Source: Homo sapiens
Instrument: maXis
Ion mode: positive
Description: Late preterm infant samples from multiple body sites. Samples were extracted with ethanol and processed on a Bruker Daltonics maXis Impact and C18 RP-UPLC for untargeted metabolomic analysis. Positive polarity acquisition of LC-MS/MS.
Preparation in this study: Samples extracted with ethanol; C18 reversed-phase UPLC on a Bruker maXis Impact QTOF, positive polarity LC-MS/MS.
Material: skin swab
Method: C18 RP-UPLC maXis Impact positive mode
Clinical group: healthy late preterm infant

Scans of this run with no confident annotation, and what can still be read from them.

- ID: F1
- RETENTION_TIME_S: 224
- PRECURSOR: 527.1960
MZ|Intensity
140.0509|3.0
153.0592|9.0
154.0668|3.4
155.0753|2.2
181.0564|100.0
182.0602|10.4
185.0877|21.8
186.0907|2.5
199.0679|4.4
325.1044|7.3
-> Candidate ion formulas, none certain: C25H37O8P2+ (score 0.18, explains 100%).

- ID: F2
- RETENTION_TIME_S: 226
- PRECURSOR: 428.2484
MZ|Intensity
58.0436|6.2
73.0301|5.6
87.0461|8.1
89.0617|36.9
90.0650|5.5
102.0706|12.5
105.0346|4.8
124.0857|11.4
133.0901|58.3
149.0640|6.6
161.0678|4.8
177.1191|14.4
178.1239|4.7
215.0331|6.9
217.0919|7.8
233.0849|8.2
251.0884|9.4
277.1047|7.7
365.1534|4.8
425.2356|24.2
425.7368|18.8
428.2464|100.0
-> Low-mass fragments fit 89.0617 C4H9O2+, 87.0461 C4H7O2+, 73.0301 C3H5O2+.

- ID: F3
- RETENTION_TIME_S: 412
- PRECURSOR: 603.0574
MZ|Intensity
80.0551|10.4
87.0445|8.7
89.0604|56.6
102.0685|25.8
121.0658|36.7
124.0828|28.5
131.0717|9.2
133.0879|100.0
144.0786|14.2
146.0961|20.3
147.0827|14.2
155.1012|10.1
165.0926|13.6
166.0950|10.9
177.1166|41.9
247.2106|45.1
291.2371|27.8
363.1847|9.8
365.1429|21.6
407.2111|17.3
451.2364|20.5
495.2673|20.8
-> Low-mass fragments fit 89.0604 C4H9O2+, 87.0445 C4H7O2+.

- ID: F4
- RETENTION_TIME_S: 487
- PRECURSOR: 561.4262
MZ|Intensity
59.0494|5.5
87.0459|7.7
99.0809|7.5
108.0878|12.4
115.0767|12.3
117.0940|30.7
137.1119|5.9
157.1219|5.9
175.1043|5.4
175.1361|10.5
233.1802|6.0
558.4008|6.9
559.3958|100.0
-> Low-mass fragments fit 87.0459 C4H7O2+, 59.0494 C3H7O+.

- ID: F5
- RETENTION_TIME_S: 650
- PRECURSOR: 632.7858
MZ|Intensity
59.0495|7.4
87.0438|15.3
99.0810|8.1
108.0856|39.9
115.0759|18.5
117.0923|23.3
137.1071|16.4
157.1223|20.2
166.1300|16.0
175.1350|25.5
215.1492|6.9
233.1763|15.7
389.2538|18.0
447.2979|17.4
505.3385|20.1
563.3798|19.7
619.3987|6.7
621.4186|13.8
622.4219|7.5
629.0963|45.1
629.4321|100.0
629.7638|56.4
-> Low-mass fragments fit 87.0438 C4H7O2+, 59.0495 C3H7O+.

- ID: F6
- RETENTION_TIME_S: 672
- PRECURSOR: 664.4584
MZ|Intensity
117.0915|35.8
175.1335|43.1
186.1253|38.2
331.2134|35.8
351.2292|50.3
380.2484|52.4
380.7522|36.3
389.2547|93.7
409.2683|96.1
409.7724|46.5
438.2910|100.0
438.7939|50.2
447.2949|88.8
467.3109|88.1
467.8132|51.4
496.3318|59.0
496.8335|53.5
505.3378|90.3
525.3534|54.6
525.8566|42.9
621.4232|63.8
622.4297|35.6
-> Ion formula probably C42H64O4P+. The selected precursor is its M+1 isotope peak.
